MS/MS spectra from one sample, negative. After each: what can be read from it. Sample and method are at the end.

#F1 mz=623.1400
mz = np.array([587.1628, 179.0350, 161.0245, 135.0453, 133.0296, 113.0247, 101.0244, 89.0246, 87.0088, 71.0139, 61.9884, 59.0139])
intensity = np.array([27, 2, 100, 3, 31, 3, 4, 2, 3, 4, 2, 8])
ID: Tentative composition C31H27O14-. Estimated probability 0.57. Energy setting: 27.5.
Assigned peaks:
161.0245 C9H5O3-
133.0296 C8H5O2-
59.0139 C2H3O2-

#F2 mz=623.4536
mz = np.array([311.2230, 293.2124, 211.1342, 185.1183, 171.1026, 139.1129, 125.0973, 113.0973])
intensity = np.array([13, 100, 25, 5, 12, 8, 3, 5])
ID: Formula candidates: C36H63O8- (97% of fragment height). Assuming C36H63O8-: peaks explained: 311.2230 C18H31O4-, 293.2124 C18H29O3-, 211.1342 C12H19O3-, 185.1183 C10H17O3-, 171.1026 C9H15O3-, 139.1129 C9H15O-, 113.0973 C7H13O-. Energy setting: 27.5.

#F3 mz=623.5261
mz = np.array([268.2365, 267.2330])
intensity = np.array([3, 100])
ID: Tentative composition C38H71O6-. Estimated probability 0.73. Energy setting: 27.5.
Assigned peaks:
267.2330 C17H31O2-

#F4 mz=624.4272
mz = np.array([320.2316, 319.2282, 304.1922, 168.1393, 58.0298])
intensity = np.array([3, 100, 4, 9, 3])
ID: Formula candidates: C38H58NO6- (91% of fragment height). If right, neutral C38H59NO6, [M-H]-. Assuming C38H58NO6-: assigned ions: 319.2282 C20H31O3-, 304.1922 C18H26NO3-, 168.1393 C10H18NO-. Energy setting: 27.5.

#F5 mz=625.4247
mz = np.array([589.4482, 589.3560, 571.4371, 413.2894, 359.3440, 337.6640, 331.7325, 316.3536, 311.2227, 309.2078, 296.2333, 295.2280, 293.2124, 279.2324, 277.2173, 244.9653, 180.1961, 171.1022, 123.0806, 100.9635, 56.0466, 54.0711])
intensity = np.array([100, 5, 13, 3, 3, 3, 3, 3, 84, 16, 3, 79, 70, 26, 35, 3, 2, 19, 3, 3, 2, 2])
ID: Precursor loses HCl to 589.4482. Fragments with one fitting formula: 171.1022 C9H15O3-. Energy setting: 27.5.

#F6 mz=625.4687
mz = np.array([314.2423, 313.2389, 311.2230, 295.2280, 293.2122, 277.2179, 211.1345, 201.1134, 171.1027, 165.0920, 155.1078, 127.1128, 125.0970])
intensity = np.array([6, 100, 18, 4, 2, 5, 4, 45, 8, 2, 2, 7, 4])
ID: Fragments with one fitting formula: 171.1027 C9H15O3-, 127.1128 C8H15O-. Energy setting: 27.5.

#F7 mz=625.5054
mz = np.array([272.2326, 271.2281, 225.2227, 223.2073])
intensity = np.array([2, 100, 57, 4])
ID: Formula candidates: C37H69O7- (77% of fragment height). Assuming C37H69O7-: peaks explained: 271.2281 C16H31O3-, 225.2227 C15H29O-, 223.2073 C15H27O-. Energy setting: 27.5.

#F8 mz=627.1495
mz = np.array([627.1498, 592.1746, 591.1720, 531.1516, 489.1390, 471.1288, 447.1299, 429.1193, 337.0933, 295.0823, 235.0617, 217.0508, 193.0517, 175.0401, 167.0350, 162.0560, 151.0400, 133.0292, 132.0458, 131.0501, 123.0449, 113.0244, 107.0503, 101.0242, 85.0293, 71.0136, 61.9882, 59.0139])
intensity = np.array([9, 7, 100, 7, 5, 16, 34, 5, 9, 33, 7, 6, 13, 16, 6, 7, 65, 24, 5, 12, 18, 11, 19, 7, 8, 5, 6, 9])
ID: Tentative composition C28H32ClO14-. Estimated probability 0.54. Energy setting: 27.5.
Assigned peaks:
627.1498 C28H32ClO14- (precursor)
591.1720 C28H31O14- (HCl lost)
531.1516 C26H27O12- (C2H5ClO2 lost)
471.1288 C24H23O10- (C4H9ClO4 lost)
447.1299 C22H23O10- (C6H9ClO4 lost)
429.1193 C22H21O9- (C6H11ClO5 lost)
337.0933 C16H17O8-
295.0823 C14H15O7-
235.0617 C12H11O5-
217.0508 C12H9O4-
175.0401 C10H7O3-
167.0350 C8H7O4-
151.0400 C8H7O3-
133.0292 C8H5O2-
131.0501 C9H7O-
123.0449 C7H7O2-
113.0244 C5H5O3-
107.0503 C7H7O-
101.0242 C4H5O3-
85.0293 C4H5O2-
71.0136 C3H3O2-
59.0139 C2H3O2-

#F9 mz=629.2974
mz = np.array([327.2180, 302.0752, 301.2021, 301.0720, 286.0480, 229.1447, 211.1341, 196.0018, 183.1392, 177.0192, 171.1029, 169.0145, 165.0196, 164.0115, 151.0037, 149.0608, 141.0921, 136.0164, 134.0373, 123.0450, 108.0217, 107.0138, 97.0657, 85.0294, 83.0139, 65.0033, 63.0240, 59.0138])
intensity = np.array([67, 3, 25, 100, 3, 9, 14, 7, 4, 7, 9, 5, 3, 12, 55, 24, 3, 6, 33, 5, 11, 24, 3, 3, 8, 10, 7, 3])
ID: Formula candidates: C34H45O11- (97% of fragment height); C35H41N4O7- (97% of fragment height). If right, neutral C34H46O11, [M-H]-. Assuming C34H45O11-: fragment formulas: 327.2180 C18H31O5-, 301.2021 C16H29O5-, 301.0720 C16H13O6-, 229.1447 C12H21O4-, 211.1341 C12H19O3-, 177.0192 C9H5O4-, 171.1029 C9H15O3-, 169.0145 C7H5O5-, 149.0608 C9H9O2-, 123.0450 C7H7O2-, 83.0139 C4H3O2-, 65.0033 C4HO-, 63.0240 C5H3-. Energy setting: 27.5.

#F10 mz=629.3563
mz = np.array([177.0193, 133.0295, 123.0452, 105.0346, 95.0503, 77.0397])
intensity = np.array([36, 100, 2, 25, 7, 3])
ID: Formula candidates: C33H49N4O8- (100% of fragment height). Fragments with one fitting formula: 95.0503 C6H7O-. Energy setting: 27.5.

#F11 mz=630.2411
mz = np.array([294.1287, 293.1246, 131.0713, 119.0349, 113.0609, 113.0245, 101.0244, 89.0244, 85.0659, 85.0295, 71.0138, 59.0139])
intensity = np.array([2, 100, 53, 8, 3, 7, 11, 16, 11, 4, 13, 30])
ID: Formula candidates: C28H40NO15- (98% of fragment height); C29H44NO10S2- (100% of fragment height). Assuming C28H40NO15-: peaks explained: 293.1246 C12H21O8-, 131.0713 C6H11O3-, 119.0349 C4H7O4-, 113.0245 C5H5O3-, 101.0244 C4H5O3-, 89.0244 C3H5O3-, 85.0659 C5H9O-, 71.0138 C3H3O2-, 59.0139 C2H3O2-. Energy setting: 27.5.

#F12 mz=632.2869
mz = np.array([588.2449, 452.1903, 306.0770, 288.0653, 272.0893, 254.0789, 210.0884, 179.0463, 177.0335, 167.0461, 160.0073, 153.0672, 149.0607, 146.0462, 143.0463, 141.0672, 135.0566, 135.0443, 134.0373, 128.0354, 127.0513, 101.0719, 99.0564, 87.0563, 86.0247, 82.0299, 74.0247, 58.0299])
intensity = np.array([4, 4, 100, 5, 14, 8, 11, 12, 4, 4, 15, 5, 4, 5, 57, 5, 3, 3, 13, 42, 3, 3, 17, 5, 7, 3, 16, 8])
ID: Fragments with one fitting formula: 143.0463 C5H7N2O3-, 141.0672 C6H9N2O2-, 128.0354 C5H6NO3-, 99.0564 C4H7N2O-, 86.0247 C3H4NO2-, 74.0247 C2H4NO2-, 58.0299 C2H4NO-. Possible markers: 74.0247 (glycinate). Energy setting: 27.5.

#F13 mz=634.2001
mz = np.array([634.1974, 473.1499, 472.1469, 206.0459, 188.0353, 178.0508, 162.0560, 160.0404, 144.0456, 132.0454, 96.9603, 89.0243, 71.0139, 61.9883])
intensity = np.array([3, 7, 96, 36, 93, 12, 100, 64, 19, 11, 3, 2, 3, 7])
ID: Formula candidates: C26H36NO17- (94% of fragment height). Precursor loses C6H10O5 to 472.1469. Energy setting: 27.5.

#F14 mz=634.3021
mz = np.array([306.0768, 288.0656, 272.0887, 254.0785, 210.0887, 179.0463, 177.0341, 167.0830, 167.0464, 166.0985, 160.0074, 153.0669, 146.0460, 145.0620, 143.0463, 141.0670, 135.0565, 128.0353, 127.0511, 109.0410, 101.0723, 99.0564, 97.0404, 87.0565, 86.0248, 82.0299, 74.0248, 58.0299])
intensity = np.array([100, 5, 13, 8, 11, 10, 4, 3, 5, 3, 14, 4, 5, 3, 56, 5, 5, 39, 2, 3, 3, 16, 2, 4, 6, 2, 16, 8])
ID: Fragments with one fitting formula: 143.0463 C5H7N2O3-, 128.0353 C5H6NO3-, 99.0564 C4H7N2O-, 86.0248 C3H4NO2-, 74.0248 C2H4NO2-, 58.0299 C2H4NO-. Possible markers: 74.0248 (glycinate). Energy setting: 27.5.

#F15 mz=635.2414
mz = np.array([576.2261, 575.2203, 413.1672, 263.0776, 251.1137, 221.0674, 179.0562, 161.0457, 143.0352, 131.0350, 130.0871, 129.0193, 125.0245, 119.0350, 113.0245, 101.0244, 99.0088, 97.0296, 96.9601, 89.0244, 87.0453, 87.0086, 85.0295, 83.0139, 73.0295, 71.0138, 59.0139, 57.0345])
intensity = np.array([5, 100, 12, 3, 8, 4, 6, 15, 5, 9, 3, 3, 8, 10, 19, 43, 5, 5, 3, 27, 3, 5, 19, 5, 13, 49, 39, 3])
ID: Precursor loses C2H4O2 to 575.2203. Fragments with one fitting formula: 161.0457 C6H9O5-, 143.0352 C6H7O4-, 131.0350 C5H7O4-, 125.0245 C6H5O3-, 119.0350 C4H7O4-, 113.0245 C5H5O3-, 101.0244 C4H5O3-, 99.0088 C4H3O3-, 89.0244 C3H5O3-, 87.0086 C3H3O3-, 85.0295 C4H5O2-, 83.0139 C4H3O2-, 73.0295 C3H5O2-, 71.0138 C3H3O2-, 59.0139 C2H3O2-. Possible markers: 161.0457 (hexose fragment), 113.0245 (hexuronic acid or hexose fragment), 89.0244 (lactate). Energy setting: 27.5.

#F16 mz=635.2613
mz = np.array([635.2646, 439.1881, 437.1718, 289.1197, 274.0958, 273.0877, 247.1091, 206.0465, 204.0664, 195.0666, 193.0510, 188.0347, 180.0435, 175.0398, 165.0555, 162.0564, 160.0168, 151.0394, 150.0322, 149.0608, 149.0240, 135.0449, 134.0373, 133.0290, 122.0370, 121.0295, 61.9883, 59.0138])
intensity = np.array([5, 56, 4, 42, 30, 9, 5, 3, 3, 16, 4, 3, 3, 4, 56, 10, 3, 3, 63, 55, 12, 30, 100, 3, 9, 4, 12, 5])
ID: Tentative composition C34H39N2O10-. Estimated probability 0.88. Energy setting: 27.5.
Assigned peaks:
635.2646 C34H39N2O10- (precursor)
439.1881 C24H27N2O6- (C10H12O4 lost)
289.1197 C15H17N2O4-
274.0958 C14H14N2O4-•
273.0877 C14H13N2O4-
247.1091 C13H15N2O3-
195.0666 C10H11O4-
193.0510 C10H9O4-
165.0555 C9H9O3-
162.0564 C9H8NO2-
150.0322 C8H6O3-•
149.0608 C9H9O2-
149.0240 C8H5O3-
135.0449 C8H7O2-
134.0373 C8H6O2-•
121.0295 C7H5O2-
59.0138 C2H3O2-

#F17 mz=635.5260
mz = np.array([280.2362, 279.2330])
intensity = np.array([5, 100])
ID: Tentative composition C39H71O6-. Estimated probability 0.54. Energy setting: 27.5.
Assigned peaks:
279.2330 C18H31O2-

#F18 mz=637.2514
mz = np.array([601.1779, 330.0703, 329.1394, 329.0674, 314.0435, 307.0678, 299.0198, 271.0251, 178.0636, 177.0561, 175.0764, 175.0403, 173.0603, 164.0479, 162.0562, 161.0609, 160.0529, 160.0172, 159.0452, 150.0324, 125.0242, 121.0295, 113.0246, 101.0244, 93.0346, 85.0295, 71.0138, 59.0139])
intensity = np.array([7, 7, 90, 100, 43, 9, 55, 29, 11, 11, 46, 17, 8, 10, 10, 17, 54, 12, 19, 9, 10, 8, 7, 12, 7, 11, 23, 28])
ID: Fragments with one fitting formula: 125.0242 C6H5O3-, 113.0246 C5H5O3-, 101.0244 C4H5O3-, 93.0346 C6H5O-, 85.0295 C4H5O2-, 71.0138 C3H3O2-, 59.0139 C2H3O2-. Energy setting: 27.5.

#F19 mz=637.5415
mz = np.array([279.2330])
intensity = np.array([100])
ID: Tentative composition C39H73O6-. Energy setting: 27.5.
Assigned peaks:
279.2330 C18H31O2-

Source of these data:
Organism listed for the study: Zea mays
Instrument: Q Exactive
Project: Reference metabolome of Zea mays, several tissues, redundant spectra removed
